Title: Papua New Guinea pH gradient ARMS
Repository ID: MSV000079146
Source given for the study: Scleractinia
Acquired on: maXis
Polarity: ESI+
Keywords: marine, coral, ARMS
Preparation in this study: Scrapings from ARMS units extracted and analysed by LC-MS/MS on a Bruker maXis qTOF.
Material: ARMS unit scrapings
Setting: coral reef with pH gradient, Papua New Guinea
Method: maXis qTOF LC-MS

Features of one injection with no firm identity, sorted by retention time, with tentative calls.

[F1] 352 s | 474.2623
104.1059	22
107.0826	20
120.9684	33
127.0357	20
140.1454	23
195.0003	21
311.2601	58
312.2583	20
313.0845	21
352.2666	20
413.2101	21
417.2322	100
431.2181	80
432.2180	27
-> A weak lead: LPE 16:1, C21H42NO7P, [M+Na]+. A better scan would help confirm this. Estimated probability 0.65.
Assigned peaks: 431.2181 C19H37NaO7P+ (loss of C2H5N); 417.2322 C19H39NaO6P+ (loss of C2H3NO); 311.2601 C19H35O3+ (loss of C2H7NNaO4P); 127.0357 C4H8NaO3+; 120.9684 C2H2O4P+; 104.1059 C5H14NO+

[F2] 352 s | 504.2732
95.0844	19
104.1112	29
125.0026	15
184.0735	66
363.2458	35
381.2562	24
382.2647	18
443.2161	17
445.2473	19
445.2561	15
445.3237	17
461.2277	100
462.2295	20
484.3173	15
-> Best ion formula, uncertain: C22H44NNaO8P+. A better scan would help confirm this. Estimated probability 0.77.
Assigned peaks: 461.2277 C20H39NaO8P+ (loss of C2H5N); 443.2161 C20H37NaO7P+ (loss of C2H7NO); 363.2458 C20H36NaO4+ (loss of C2H8NO4P)

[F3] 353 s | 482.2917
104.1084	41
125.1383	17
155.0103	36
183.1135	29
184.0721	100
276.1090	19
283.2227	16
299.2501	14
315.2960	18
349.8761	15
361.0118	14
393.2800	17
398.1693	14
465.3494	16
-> Best ion formula, uncertain: C22H45NO8P+. This ion alone may not settle the call. Estimated probability 0.62.
Assigned peaks: 283.2227 C17H31O3+ (loss of C5H14NO5P); 184.0721 C5H15NO4P+; 183.1135 C7H20O3P+; 155.0103 C3H8O5P+; 104.1084 C5H14NO+

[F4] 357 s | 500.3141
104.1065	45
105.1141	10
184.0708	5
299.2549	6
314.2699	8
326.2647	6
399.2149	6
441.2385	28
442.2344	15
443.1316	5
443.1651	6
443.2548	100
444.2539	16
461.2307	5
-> Best ion formula, uncertain: C24H48NNaO6P+. This ion alone may not settle the call.

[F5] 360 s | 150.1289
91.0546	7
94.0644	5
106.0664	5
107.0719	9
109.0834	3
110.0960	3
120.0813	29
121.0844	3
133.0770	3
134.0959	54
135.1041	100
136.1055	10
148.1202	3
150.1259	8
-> Best ion formula, uncertain: C10H16N+. A better scan would help confirm this. Estimated probability 0.60.
Assigned peaks: 134.0959 C9H12N+ (loss of CH4); 120.0813 C8H10N+ (loss of C2H6); 106.0664 C7H8N+ (loss of C3H8); 94.0644 C6H8N+ (loss of C4H8); 91.0546 C7H7+ (loss of C3H9N)

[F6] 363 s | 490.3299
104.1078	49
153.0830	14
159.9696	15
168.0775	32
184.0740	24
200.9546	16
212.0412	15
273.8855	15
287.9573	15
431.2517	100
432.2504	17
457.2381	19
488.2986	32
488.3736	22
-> Best ion formula, uncertain: C23H50NNaO6P+. A better scan would help confirm this.

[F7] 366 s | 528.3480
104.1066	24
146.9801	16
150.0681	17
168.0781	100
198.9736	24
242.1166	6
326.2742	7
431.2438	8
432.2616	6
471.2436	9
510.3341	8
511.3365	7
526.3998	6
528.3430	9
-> Best ion formula, uncertain: C28H51NO6P+. Estimated probability 0.79.
Assigned peaks: 528.3430 C28H51NO6P+ (precursor); 510.3341 C28H49NO5P+ (loss of H2O); 168.0781 C5H15NO3P+; 104.1066 C5H14NO+

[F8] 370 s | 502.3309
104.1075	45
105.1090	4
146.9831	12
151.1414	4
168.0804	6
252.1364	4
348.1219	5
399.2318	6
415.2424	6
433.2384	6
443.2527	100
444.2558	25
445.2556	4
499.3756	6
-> Ion C24H50NNaO6P+, likely [M+Na]+ of C24H50NO6P; structure open. Estimated probability 0.89.
Assigned peaks: 443.2527 C21H41NaO6P+ (loss of C3H9N); 168.0804 C12H10N+; 104.1075 C5H14NO+

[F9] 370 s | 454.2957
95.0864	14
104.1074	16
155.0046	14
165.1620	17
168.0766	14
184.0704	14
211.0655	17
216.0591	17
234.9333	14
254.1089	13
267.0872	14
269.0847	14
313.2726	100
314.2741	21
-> Composition C21H45NO7P+; not identified further. Likely class: Glycerophospholipids. A better scan would help confirm this. Estimated probability 0.94.
Assigned peaks: 313.2726 C19H37O3+ (loss of C2H8NO4P); 168.0766 C5H15NO3P+; 165.1620 C12H21+; 104.1074 C5H14NO+; 95.0864 C7H11+

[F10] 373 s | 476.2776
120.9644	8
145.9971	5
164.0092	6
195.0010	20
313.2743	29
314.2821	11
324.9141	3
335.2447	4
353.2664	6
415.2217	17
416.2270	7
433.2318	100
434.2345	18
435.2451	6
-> A weak lead: LPE 16:0, C21H44NO7P, [M+Na]+. Estimated probability 0.59.
Assigned peaks: 433.2318 C19H39NaO7P+ (loss of C2H5N); 415.2217 C19H37NaO6P+ (loss of C2H7NO); 353.2664 C19H38NaO4+ (loss of C2H6NO3P); 313.2743 C19H37O3+ (loss of C2H7NNaO4P); 145.9971 C2H6NNaO3P+

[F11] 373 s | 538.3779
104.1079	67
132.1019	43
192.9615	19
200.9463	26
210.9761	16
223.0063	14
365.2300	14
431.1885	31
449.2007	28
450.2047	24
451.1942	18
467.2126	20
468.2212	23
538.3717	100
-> Best ion formula, uncertain: C30H52NO7+. A better scan would help confirm this. Some main peaks are unassigned, so the spectrum may be mixed.

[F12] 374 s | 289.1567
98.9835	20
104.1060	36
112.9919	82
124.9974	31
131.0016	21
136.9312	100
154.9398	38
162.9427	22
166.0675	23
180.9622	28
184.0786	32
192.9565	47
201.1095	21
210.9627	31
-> Best ion formula, uncertain: C12H27NaO4P+. This ion alone may not settle the call. Some main peaks are unassigned, so the spectrum may be mixed.

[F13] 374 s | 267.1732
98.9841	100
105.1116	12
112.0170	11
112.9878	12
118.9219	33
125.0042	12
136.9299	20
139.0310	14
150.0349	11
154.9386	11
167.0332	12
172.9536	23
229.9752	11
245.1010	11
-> Best ion formula, uncertain: C12H28O4P+. A better scan would help confirm this. Some main peaks are unassigned, so the spectrum may be mixed.

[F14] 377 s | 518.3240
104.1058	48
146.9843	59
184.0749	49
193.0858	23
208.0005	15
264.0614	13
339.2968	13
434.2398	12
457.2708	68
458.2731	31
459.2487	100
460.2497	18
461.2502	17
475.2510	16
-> A weak lead: LPC 16:0, C24H50NO7P, [M+Na]+. Estimated probability 0.65.
Assigned peaks: 459.2487 C21H41NaO7P+ (loss of C3H9N); 457.2708 C22H43NaO6P+ (loss of C2H7NO); 193.0858 C11H13O3+; 146.9843 C4H4O4P+; 104.1058 C5H14NO+

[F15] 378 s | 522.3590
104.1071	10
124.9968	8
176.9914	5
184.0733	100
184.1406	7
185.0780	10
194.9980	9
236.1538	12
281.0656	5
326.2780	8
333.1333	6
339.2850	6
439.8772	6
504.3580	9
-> Best ion formula, uncertain: C26H53NO7P+. Likely class: Glycerophospholipids. Estimated probability 0.83.
Assigned peaks: 339.2850 C21H39O3+ (loss of C5H14NO4P); 104.1071 C5H14NO+

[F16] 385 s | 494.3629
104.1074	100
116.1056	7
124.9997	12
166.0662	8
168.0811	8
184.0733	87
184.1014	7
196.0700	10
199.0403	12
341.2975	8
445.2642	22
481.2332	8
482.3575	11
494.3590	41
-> A weak lead: LPC O-17:1, C25H52NO6P, [M+H]+. A better scan would help confirm this. Estimated probability 0.63.
Assigned peaks: 494.3590 C25H53NO6P+ (precursor); 168.0811 C12H10N+; 124.9997 C2H6O4P+; 116.1056 C6H14NO+; 104.1074 C5H14NO+

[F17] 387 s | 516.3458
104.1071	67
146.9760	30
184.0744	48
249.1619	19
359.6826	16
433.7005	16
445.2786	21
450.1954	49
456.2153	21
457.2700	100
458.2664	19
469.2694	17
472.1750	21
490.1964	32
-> Best ion formula, uncertain: C25H52NNaO6P+. A better scan would help confirm this.

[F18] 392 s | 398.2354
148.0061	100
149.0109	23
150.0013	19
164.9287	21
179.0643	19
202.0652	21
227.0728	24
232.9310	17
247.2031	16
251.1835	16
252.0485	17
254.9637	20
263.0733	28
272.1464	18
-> Best ion formula, uncertain: C19H37NNaO4S+. This ion alone may not settle the call.

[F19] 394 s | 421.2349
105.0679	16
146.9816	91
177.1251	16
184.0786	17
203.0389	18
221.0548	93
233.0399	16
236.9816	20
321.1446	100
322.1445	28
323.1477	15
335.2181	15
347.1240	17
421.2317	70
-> [M+Na]+ of C18H39O7P; best candidate, uncertain: Tri(butoxyethyl)phosphate, CCCCOCCOP(=O)(OCCOCCCC)OCCOCCCC. Likely class: Organic phosphoric acids and derivatives. Estimated probability 0.58.
Assigned peaks: 421.2317 C18H39NaO7P+ (precursor); 321.1446 C12H27NaO6P+ (loss of C6H12O); 146.9816 C2H5NaO4P+
Chance of each structure for C18H39O7P [M+Na]+: Tri(butoxyethyl)phosphate, CCCCOCCOP(=O)(OCCOCCCC)OCCOCCCC, p=0.64; other, p=0.36

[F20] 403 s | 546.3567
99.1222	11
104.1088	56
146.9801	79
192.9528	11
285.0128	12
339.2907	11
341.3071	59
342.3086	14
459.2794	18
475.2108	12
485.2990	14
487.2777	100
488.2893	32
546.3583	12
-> Likely the lipid LPC 18:0 (C26H54NO7P, [M+Na]+). This ion alone may not settle the call. Estimated probability 0.76.
Assigned peaks: 487.2777 C23H45NaO7P+ (loss of C3H9N); 485.2990 C24H47NaO6P+ (loss of C2H7NO); 459.2794 C22H45NaO6P+ (loss of C4H9NO); 339.2907 C21H39O3+; 146.9801 C2H5NaO4P+

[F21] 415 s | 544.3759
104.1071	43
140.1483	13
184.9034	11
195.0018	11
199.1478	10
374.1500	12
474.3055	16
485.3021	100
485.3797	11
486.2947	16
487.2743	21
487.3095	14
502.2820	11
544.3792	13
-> Best ion formula, uncertain: C27H56NNaO6P+. A better scan would help confirm this. Estimated probability 0.84.
Assigned peaks: 487.3095 C24H49NaO6P+ (loss of C3H7N); 486.2947 C23H46NNaO6P+ (loss of C4H10); 485.3021 C24H47NaO6P+ (loss of C3H9N); 199.1478 C15H19+; 195.0018 C3H9NaO6P+; 104.1071 C5H14NO+

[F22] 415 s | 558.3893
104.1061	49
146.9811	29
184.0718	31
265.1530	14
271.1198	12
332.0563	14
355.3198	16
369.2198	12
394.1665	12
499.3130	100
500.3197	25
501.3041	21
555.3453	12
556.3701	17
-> A weak lead: LPC O-20:1, C28H58NO6P, [M+Na]+. Estimated probability 0.58.
Assigned peaks: 499.3130 C25H49NaO6P+ (loss of C3H9N); 355.3198 C22H43O3+; 146.9811 C2H5NaO4P+; 104.1061 C5H14NO+

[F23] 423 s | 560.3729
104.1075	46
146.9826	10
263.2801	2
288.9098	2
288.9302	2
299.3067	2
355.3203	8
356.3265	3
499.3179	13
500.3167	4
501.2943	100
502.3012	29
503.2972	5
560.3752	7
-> A weak lead: LPC 19:0, C27H56NO7P, [M+Na]+. A better scan would help confirm this. Estimated probability 0.51.
Assigned peaks: 501.2943 C24H47NaO7P+ (loss of C3H9N); 499.3179 C25H49NaO6P+ (loss of C2H7NO); 355.3203 C22H43O3+; 104.1075 C5H14NO+

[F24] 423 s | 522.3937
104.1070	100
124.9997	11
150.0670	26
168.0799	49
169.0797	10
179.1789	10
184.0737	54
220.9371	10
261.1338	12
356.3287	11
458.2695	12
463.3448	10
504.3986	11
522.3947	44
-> Best ion formula, uncertain: C27H57NO6P+. Estimated probability 0.59.
Assigned peaks: 522.3947 C27H57NO6P+ (precursor); 356.3287 C25H42N+ (loss of C2H15O6P); 179.1789 C13H23+; 168.0799 C12H10N+; 124.9997 C2H6O4P+; 104.1070 C5H14NO+
Chance of each structure for C27H56NO6P [M+H]+: CCCCCCCCCCCCCCCCCCC(COP(=O)([O-])OCC[N+](C)(C)C)OC(C)=O, p=0.14; PC(O-18:1(9Z)/O-1:0), CCCCCCCCC=CCCCCCCCCOCC(COP(=O)([O-])OCC[N+](C)(C)C)OC, p=0.05; other, p=0.81

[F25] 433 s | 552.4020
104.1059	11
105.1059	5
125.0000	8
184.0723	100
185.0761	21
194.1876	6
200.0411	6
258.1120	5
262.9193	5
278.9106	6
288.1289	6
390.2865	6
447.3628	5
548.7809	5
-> A weak lead: LPC 20:0 or its isomer PC O-20:0, C28H58NO7P, [M+H]+. Estimated probability 0.54.
Assigned peaks: 194.1876 C13H24N+; 184.0723 C5H15NO4P+; 125.0000 C2H6O4P+; 104.1059 C5H14NO+

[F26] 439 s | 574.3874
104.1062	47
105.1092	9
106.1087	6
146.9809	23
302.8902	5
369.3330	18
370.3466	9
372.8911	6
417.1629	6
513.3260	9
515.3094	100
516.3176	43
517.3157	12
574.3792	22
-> Ion C28H58NNaO7P+, likely [M+Na]+ of C28H58NO7P; structure open. Estimated probability 0.91.
Assigned peaks: 574.3792 C28H58NNaO7P+ (precursor); 515.3094 C25H49NaO7P+ (loss of C3H9N); 513.3260 C26H51NaO6P+ (loss of C2H7NO); 369.3330 C23H45O3+; 146.9809 C2H5NaO4P+; 104.1062 C5H14NO+

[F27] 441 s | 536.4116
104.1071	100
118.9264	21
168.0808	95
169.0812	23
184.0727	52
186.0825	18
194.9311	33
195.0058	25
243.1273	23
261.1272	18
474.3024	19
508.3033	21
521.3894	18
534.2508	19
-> Best ion formula, uncertain: C28H59NO6P+. A better scan would help confirm this.

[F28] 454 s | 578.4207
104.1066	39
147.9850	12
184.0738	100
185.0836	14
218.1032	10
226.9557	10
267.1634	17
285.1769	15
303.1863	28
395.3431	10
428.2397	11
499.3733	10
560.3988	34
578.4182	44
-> Likely the lipid LPC 22:1 (C30H60NO7P, [M+H]+). Estimated probability 0.75.
Assigned peaks: 578.4182 C30H61NO7P+ (precursor); 499.3733 C25H56O7P+ (loss of C5H5N); 104.1066 C5H14NO+

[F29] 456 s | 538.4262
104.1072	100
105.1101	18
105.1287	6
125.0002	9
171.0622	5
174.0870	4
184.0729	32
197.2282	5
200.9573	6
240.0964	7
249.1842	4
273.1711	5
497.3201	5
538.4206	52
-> A weak lead: LPC O-20:0, C28H60NO6P, [M+H]+. Estimated probability 0.53.
Assigned peaks: 538.4206 C28H61NO6P+ (precursor); 249.1842 C16H25O2+; 240.0964 C8H19NO5P+; 184.0729 C5H15NO4P+; 125.0002 C2H6O4P+; 104.1072 C5H14NO+
